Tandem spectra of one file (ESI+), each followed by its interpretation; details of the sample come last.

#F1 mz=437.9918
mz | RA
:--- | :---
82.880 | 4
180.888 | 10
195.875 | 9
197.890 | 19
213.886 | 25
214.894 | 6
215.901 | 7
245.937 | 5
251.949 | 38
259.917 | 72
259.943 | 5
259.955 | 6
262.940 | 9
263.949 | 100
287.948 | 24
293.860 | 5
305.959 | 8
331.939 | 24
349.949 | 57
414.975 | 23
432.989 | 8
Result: Reads as inorganic or metal-containing ion. Eluted at 7.7 min.

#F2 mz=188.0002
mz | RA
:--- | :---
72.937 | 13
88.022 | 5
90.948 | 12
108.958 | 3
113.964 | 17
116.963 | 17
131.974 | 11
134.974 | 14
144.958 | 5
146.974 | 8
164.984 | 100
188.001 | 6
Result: Reads as inorganic or metal-containing ion. Eluted at 7.8 min.

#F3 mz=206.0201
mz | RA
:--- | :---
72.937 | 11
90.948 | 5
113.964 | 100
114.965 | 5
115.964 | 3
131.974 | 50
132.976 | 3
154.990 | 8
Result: Reads as inorganic or metal-containing ion. Eluted at 7.8 min.

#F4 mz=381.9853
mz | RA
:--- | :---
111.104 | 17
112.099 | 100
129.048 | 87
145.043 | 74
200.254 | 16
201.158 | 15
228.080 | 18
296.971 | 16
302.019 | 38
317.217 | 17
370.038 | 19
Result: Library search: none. Ranked ion formulas (unconfirmed): C14H13BrN3O3S+ 0.09. Precursor loses HPO3 to 302.019. Eluted at 7.8 min.

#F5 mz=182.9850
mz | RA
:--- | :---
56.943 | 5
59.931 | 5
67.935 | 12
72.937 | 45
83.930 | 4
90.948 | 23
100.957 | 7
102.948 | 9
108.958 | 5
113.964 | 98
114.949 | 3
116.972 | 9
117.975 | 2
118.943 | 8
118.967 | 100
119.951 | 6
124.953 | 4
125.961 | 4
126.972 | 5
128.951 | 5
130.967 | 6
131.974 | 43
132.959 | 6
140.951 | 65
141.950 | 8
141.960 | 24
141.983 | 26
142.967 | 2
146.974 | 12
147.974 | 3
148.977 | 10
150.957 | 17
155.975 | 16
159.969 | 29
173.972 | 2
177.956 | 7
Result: Reads as inorganic or metal-containing ion. Eluted at 7.8 min.

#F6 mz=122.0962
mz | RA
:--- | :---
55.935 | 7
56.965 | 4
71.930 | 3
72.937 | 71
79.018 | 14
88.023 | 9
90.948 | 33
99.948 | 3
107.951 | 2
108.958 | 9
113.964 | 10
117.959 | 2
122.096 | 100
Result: Tentative composition C8H12N+. Much of the strong signal is not assigned to this ion. Eluted at 7.8 min.

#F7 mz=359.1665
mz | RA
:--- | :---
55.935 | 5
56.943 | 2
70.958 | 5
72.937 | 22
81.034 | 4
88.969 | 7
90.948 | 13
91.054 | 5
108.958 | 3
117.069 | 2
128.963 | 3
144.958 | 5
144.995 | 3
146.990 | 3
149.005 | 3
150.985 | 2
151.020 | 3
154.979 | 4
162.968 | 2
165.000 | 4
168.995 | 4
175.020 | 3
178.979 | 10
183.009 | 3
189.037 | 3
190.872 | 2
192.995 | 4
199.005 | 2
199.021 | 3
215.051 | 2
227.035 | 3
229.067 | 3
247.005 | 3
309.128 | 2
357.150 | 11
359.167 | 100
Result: Reads as iron adduct ion (FeC17H34NOCl+). Eluted at 7.8 min.

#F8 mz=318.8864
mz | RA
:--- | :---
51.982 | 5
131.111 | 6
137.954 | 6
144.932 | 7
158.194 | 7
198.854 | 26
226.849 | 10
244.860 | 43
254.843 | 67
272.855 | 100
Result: Reads as inorganic or metal-containing ion. Eluted at 7.9 min.

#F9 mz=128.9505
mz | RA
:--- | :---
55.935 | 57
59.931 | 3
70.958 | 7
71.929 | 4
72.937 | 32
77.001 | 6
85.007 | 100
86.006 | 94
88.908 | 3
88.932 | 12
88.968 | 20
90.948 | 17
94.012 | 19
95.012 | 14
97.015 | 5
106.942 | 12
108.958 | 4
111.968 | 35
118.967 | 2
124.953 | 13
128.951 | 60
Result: Reads as inorganic or metal-containing ion. Eluted at 7.9 min.

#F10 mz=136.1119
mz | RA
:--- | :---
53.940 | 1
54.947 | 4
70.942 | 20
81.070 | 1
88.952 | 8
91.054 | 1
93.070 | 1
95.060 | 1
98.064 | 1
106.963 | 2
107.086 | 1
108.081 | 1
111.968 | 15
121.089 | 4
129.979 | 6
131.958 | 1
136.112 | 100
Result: Tentative composition C9H14N+. Eluted at 7.9 min.

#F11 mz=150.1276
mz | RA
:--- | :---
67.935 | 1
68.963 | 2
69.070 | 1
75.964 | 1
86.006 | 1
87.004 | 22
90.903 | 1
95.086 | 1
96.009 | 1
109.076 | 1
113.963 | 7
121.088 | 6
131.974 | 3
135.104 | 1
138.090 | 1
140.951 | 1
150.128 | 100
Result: Composition C10H16N+; not identified further. Eluted at 7.9 min.

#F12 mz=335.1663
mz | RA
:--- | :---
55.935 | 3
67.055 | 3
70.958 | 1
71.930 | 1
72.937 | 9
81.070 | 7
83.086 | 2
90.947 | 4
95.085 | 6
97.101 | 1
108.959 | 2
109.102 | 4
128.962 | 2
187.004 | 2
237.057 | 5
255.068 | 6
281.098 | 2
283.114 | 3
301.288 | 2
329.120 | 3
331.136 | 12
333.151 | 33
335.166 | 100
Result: Reads as iron adduct ion (FeC18H31O2+). Eluted at 7.9 min.

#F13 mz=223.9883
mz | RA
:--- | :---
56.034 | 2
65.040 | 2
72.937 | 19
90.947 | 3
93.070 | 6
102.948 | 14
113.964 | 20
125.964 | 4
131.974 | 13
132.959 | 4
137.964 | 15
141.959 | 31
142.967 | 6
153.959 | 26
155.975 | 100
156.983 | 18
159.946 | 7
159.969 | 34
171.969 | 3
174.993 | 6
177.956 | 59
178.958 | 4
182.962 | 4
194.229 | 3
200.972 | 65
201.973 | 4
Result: Reads as inorganic or metal-containing ion. Eluted at 7.9 min.

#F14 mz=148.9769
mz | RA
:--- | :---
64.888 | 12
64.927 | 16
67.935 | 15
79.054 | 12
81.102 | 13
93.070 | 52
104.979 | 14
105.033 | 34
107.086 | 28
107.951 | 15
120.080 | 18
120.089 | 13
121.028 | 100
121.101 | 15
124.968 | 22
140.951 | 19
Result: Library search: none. No confident formula. Eluted at 7.9 min.

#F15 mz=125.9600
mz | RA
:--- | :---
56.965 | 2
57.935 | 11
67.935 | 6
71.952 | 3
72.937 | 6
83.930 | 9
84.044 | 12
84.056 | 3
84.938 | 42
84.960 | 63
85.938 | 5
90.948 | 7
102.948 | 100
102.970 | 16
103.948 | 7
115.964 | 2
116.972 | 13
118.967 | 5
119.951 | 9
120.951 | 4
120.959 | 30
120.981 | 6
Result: Reads as inorganic or metal-containing ion. Eluted at 8.0 min.

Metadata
Species: Rattus norvegicus
Instrument: Q Exactive
Study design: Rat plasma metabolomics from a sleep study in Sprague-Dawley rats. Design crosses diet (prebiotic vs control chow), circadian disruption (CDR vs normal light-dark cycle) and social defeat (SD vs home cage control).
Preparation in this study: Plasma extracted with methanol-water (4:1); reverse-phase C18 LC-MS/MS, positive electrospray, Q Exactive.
Material: blood plasma
Light cycle: circadian disruption
Treatment: prebiotic diet
Extract: methanol-water (4:1)
Method: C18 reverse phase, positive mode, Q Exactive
Latitude and longitude as deposited: 40.10 N, 102.50 W
Strain: Sprague-Dawley
Time: day 60
Title: ONR Primary - Rat - plasma
Repository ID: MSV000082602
